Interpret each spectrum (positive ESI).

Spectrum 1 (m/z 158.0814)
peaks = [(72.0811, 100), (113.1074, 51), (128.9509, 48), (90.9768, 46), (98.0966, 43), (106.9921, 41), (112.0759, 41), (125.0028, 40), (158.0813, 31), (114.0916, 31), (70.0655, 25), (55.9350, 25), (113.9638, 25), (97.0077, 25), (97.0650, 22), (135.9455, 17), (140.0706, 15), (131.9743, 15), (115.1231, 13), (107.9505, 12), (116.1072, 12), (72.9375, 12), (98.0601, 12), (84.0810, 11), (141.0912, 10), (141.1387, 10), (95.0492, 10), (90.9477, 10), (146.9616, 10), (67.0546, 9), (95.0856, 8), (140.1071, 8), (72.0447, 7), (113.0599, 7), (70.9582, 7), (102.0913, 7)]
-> Ion C7H12NO3+, likely [M+H]+ of C7H11NO3; structure open. Much of the strong signal is not assigned to this ion. tR 3.5 min.

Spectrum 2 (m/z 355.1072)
peaks = [(305.0705, 100, "C13H13N4O3S+ (loss of CH6O2)"), (259.1193, 84, "C13H15N4O2+ (loss of CH4O3S)"), (90.9768, 46), (220.9347, 29), (257.1034, 24, "C13H13N4O2+ (loss of CH6O3S)"), (244.0954, 24, "C12H12N4O2+•"), (243.0875, 23, "C12H11N4O2+"), (260.1221, 19), (306.0742, 17), (168.0768, 13, "C7H10N3O2+"), (200.0817, 12, "C11H10N3O+"), (288.9225, 10), (334.9322, 8), (156.0115, 8, "C6H6NO2S+"), (164.9582, 7), (239.8820, 6), (83.8938, 5), (70.8864, 5)]
-> Ion C14H19N4O5S+, likely [M+H]+ of C14H18N4O5S; structure open. A better scan would help confirm this. (p = 0.90). tR 3.5 min.

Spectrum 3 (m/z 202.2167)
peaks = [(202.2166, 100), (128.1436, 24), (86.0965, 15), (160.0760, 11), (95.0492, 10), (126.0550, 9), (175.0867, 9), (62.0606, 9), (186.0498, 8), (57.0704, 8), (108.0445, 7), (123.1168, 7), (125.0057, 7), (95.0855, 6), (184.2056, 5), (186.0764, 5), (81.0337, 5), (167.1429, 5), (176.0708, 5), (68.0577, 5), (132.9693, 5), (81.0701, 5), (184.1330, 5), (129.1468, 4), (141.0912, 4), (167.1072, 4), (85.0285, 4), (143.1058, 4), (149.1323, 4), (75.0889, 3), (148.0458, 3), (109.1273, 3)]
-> Ion C12H28NO+, likely [M+H]+ of C12H27NO; structure open. tR 3.6 min.

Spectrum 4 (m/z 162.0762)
peaks = [(116.0707, 100, "C5H10NO2+ (loss of CH2O2)"), (105.0336, 77), (73.0287, 38, "C3H5O2+ (loss of C3H7NO2)"), (134.0811, 37, "C5H12NO3+ (loss of CO)"), (144.0656, 35, "C6H10NO3+ (loss of H2O)"), (162.0761, 23, "C6H12NO4+ precursor"), (74.0604, 19, "C3H8NO+ (loss of C3H4O3)"), (85.0286, 19, "C4H5O2+ (loss of C2H7NO2)"), (61.0289, 11, "C2H5O2+"), (117.0547, 10, "C5H9O3+ (loss of CH3NO)"), (70.0655, 10, "C4H8N+ (loss of C2H4O4)"), (84.9599, 9), (60.0448, 9, "C2H6NO+"), (126.0551, 8, "C6H8NO2+ (loss of 2 H2O)"), (72.0447, 8, "C3H6NO+ (loss of C3H6O3)"), (88.0759, 7, "C4H10NO+ (loss of C2H2O3)"), (69.0338, 7, "C4H5O+ (loss of C2H7NO3)"), (98.0602, 6, "C5H8NO+ (loss of CH2O2 + H2O)"), (96.0445, 6, "C5H6NO+ (loss of CH6O3)"), (91.0390, 4, "C3H7O3+ (loss of C3H5NO)"), (117.0739, 4), (135.0919, 4), (145.0692, 4), (55.0548, 4, "C4H7+"), (97.0282, 4), (72.0812, 4), (145.0760, 4), (57.0340, 4), (135.0554, 3), (99.0444, 3), (103.0390, 3), (80.0496, 3), (84.0445, 3), (135.0845, 3), (117.0699, 3), (105.0700, 3)]
-> Ion C6H12NO4+, likely [M+H]+ of C6H11NO4; structure open. (p = 0.88). tR 3.6 min.

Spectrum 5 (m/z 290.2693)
peaks = [(290.2691, 100, "C16H36NO3+ precursor"), (129.0547, 44), (228.2323, 38, "C14H30NO+ (loss of C2H6O2)"), (88.0758, 9, "C4H10NO+"), (102.0913, 7, "C5H12NO+"), (226.1801, 6), (74.0967, 5, "C4H12N+"), (229.2368, 5), (97.0648, 5, "C6H9O+"), (123.0807, 4, "C8H11O+"), (281.9904, 4), (130.0580, 4), (83.0856, 4, "C6H11+"), (219.2083, 4), (275.9280, 3), (70.9086, 3), (142.9158, 3), (65.0068, 3)]
-> The ion is C16H36NO3+. (p = 0.99). tR 3.6 min.

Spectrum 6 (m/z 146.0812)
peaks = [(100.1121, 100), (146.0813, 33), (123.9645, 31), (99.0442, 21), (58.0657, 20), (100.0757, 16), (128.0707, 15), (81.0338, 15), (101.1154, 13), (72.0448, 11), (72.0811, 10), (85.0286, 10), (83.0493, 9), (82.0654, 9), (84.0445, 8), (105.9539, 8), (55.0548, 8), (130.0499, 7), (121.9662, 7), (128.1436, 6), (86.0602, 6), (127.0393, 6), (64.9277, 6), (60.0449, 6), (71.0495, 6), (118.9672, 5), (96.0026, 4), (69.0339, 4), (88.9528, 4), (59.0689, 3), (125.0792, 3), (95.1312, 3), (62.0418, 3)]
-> Ion formula probably C6H12NO3+. tR 3.6 min.

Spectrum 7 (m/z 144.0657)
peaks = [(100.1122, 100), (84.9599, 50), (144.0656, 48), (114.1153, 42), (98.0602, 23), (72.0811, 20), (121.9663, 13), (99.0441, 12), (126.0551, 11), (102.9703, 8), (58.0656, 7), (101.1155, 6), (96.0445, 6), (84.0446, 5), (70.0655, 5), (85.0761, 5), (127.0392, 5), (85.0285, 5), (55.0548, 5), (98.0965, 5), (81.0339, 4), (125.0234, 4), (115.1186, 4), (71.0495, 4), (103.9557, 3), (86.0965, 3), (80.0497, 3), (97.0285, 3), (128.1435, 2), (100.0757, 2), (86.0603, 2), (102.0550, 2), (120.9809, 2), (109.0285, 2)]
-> The ion is C6H10NO3+. Another ion of the same compound would help confirm this. Much of the strong signal is not assigned to this ion. tR 3.6 min.

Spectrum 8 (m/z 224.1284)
peaks = [(224.1282, 100, "C12H18NO3+ precursor"), (93.0699, 36, "C7H9+"), (165.0548, 34, "C9H9O3+ (loss of C3H9N)"), (180.1746, 26), (121.0649, 21, "C8H9O+"), (87.0442, 15, "C4H7O2+"), (149.1325, 15, "C11H17+ (loss of CHNO3)"), (58.0657, 14, "C3H8N+"), (79.0544, 14, "C6H7+"), (163.1482, 14), (107.0854, 13, "C8H11+"), (81.0701, 12, "C6H9+"), (95.0856, 11, "C7H11+"), (60.0813, 10, "C3H10N+"), (208.1698, 10), (155.9748, 9), (121.1011, 8, "C9H13+"), (69.0702, 8, "C5H9+"), (83.0856, 7, "C6H11+"), (91.0543, 7, "C7H7+"), (206.0813, 7), (109.1014, 7, "C8H13+"), (81.0336, 6, "C5H5O+"), (173.1325, 5), (141.9590, 5), (113.9638, 5), (181.1589, 5), (55.0547, 4, "C4H7+"), (67.0546, 4, "C5H7+"), (166.0863, 4, "C9H12NO2+ (loss of C3H6O)"), (135.1171, 4, "C10H15+ (loss of C2H3NO3)"), (177.9568, 4), (132.0802, 4, "C9H10N+ (loss of C3H8O3)"), (97.1011, 4, "C7H13+"), (95.0493, 4, "C6H7O+"), (119.0489, 4, "C8H7O+")]
-> Ion formula probably C12H18NO3+. (p = 0.83). tR 3.6 min.

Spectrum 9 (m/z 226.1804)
peaks = [(226.1804, 100, "C13H24NO2+ precursor"), (180.1748, 77, "C12H22N+ (loss of CH2O2)"), (90.9767, 63), (163.1482, 37, "C12H19+ (loss of CH5NO2)"), (81.0701, 36, "C6H9+"), (83.0857, 32, "C6H11+"), (95.0856, 28, "C7H11+"), (107.0856, 24, "C8H11+"), (208.1697, 21, "C13H22NO+ (loss of H2O)"), (97.1013, 21, "C7H13+"), (121.1012, 20, "C9H13+"), (209.1537, 18, "C13H21O2+ (loss of NH3)"), (69.0702, 15, "C5H9+"), (181.1589, 14, "C12H21O+ (loss of CH3NO)"), (198.1855, 13, "C12H24NO+ (loss of CO)"), (93.0700, 13, "C7H9+"), (181.1781, 11), (67.0547, 11, "C5H7+"), (111.0806, 11, "C7H11O+"), (55.0548, 11, "C4H7+"), (173.1326, 11, "C13H17+ (loss of 2 H2O + NH3)"), (100.1121, 9, "C6H14N+"), (57.0704, 9, "C4H9+"), (97.0649, 9, "C6H9O+"), (124.1121, 8, "C8H14N+"), (85.0649, 7, "C5H9O+"), (138.1280, 7, "C9H16N+ (loss of C4H8O2)"), (109.1013, 7, "C8H13+"), (79.0544, 7, "C6H7+"), (114.0915, 6, "C6H12NO+"), (100.0758, 6, "C5H10NO+"), (86.0601, 6, "C4H8NO+"), (131.0855, 6, "C10H11+ (loss of C3H13NO2)"), (164.1518, 6), (71.0494, 6, "C4H7O+"), (149.1327, 5, "C11H17+ (loss of C2H7NO2)")]
-> Ion formula probably C13H24NO2+. (p = 0.88). tR 3.6 min.

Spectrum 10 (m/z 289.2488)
peaks = [(226.1803, 100, "C13H24NO2+ (loss of C2H9NO)"), (227.1838, 14), (90.9768, 14), (180.1749, 11, "C12H22N+"), (208.1697, 7, "C13H22NO+ (loss of C2H11NO2)"), (129.0547, 6, "C6H9O3+"), (244.1908, 6, "C13H26NO3+ (loss of C2H7N)"), (163.1481, 5, "C12H19+"), (220.9348, 3), (127.0391, 3), (181.1588, 3), (83.0856, 2), (95.0856, 2), (181.1781, 2)]
-> Ion formula probably C15H33N2O3+. (p = 0.61). tR 3.6 min.

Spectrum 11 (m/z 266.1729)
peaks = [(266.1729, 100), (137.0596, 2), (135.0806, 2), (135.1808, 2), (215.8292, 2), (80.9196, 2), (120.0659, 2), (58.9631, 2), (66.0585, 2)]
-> Ion formula probably C13H25NNaO3+. Another ion of the same compound would help confirm this. tR 3.7 min.

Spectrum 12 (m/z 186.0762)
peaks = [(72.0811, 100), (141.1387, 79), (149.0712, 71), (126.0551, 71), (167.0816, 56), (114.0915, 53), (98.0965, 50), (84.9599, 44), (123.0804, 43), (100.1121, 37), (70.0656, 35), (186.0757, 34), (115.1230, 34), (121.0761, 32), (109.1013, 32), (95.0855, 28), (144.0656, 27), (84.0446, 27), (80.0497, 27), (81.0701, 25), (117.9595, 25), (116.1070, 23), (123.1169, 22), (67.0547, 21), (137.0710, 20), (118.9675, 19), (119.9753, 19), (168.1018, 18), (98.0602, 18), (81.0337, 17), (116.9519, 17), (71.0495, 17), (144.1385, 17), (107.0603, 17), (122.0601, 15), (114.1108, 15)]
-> Ion formula probably C8H12NO4+. tR 3.7 min.

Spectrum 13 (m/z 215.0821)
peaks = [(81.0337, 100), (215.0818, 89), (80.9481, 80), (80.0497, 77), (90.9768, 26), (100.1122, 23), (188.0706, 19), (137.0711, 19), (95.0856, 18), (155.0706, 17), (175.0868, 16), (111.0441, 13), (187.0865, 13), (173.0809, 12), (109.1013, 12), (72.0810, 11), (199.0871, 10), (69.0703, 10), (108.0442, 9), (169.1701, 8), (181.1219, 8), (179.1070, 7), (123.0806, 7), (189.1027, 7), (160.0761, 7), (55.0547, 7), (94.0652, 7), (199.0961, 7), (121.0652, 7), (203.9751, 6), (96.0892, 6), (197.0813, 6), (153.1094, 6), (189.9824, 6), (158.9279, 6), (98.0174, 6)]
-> The ion is C12H11N2O2+. A better scan would help confirm this. tR 3.7 min.

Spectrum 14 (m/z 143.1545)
peaks = [(100.1121, 100, "C6H14N+ (loss of C2H5N)"), (114.1152, 71), (84.9599, 59), (98.0601, 27), (121.9663, 22), (72.0811, 21, "C4H10N+ (loss of C4H9N)"), (126.0551, 14), (143.1546, 12, "C8H19N2+ precursor"), (96.0445, 10), (70.0655, 10, "C4H8N+ (loss of C4H11N)"), (102.9704, 9), (125.0234, 9), (99.0441, 7), (84.0446, 6), (101.1155, 6), (98.0965, 6, "C6H12N+ (loss of C2H7N)"), (85.0763, 6, "C4H9N2+ (loss of C4H10)"), (115.1186, 6), (55.0547, 5, "C4H7+ (loss of C4H12N2)"), (81.0337, 4), (97.0286, 4), (116.9720, 4), (103.9556, 4), (102.0550, 4), (58.0656, 4), (71.0495, 4), (126.0914, 3), (86.0966, 3), (85.0286, 3), (84.0809, 3), (125.0709, 3), (109.0283, 3), (113.1074, 2), (73.0287, 2), (81.0701, 2), (120.9808, 2)]
-> Ion C8H19N2+, likely [M+H]+ of C8H18N2; structure open. (p = 0.81). tR 3.7 min.

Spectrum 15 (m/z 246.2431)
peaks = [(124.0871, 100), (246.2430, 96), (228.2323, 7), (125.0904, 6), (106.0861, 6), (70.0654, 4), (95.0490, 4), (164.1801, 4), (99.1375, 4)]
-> Ion formula probably C14H32NO2+. tR 3.8 min.

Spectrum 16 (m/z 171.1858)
peaks = [(100.1121, 100, "C6H14N+ (loss of C4H9N)"), (142.1466, 18), (126.0550, 11), (72.0811, 8, "C4H10N+ (loss of C6H13N)"), (128.1434, 7, "C8H18N+ (loss of C2H5N)"), (101.1155, 7), (171.1858, 7, "C10H23N2+ precursor"), (89.0711, 5), (127.0391, 5), (113.1074, 5, "C6H13N2+ (loss of C4H10)"), (86.0966, 5, "C5H12N+ (loss of C5H11N)"), (88.9527, 4), (153.0659, 3), (72.0447, 3), (138.0550, 3), (98.0601, 2), (55.0548, 2), (143.1499, 2)]
-> Ion C10H23N2+, likely [M+H]+ of C10H22N2; structure open. (p = 0.89). tR 3.8 min.

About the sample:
Organism: Homo sapiens
Acquired on: Q Exactive
Study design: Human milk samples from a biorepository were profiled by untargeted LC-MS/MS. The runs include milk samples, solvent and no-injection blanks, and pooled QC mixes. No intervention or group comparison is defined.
Sample: material: human milk
